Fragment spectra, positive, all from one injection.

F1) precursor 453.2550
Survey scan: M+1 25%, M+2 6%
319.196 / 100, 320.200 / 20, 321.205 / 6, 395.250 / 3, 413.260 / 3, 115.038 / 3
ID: Candidate ion formulas, none certain: C21H41O8S+ (90% of fragment height); C22H37N4O4S+ (96% of fragment height). RT = 7.1 min

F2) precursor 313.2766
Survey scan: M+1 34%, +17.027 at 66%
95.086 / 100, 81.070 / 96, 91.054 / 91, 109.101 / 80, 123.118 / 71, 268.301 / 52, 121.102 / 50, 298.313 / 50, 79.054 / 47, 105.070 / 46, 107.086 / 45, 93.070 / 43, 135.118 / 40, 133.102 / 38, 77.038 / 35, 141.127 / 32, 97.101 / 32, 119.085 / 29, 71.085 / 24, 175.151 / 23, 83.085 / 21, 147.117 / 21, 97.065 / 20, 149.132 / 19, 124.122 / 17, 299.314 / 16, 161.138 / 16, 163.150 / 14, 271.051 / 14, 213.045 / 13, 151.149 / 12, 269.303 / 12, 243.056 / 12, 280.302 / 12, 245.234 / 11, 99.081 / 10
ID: C19H37O3+; most likely C19H36O3 as [M+H]+. No structure assigned. Confidence 0.74. RT = 7.1 min.
Peak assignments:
  m/z 71.085 C5H11+
  m/z 77.038 C6H5+
  m/z 79.054 C6H7+
  m/z 81.070 C6H9+
  m/z 83.085 C6H11+
  m/z 91.054 C7H7+
  m/z 93.070 C7H9+
  m/z 95.086 C7H11+
  m/z 97.065 C6H9O+
  m/z 97.101 C7H13+
  m/z 99.081 C6H11O+
  m/z 105.070 C8H9+
  m/z 107.086 C8H11+
  m/z 109.101 C8H13+
  m/z 119.085 C9H11+
  m/z 121.102 C9H13+
  m/z 123.118 C9H15+
  m/z 133.102 C10H13+
  m/z 141.127 C9H17O+
  m/z 147.117 C11H15+
  m/z 149.132 C11H17+
  m/z 151.149 C11H19+
  m/z 163.150 C12H19+

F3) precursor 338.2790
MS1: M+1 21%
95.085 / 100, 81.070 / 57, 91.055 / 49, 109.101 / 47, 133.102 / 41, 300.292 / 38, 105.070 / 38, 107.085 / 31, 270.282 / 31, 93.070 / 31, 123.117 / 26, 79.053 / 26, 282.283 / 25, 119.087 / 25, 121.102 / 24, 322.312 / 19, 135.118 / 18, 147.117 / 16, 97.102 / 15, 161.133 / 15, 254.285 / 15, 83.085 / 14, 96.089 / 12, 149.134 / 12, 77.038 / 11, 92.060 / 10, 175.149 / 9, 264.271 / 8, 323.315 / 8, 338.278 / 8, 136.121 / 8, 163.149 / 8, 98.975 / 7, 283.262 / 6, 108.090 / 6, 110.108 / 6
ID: Tentatively the lipid MG 18:2 (C21H38O4, [M+H-H2O]+). What was isolated is the M+1 isotope of that ion. Confidence 0.54. RT = 7.1 min
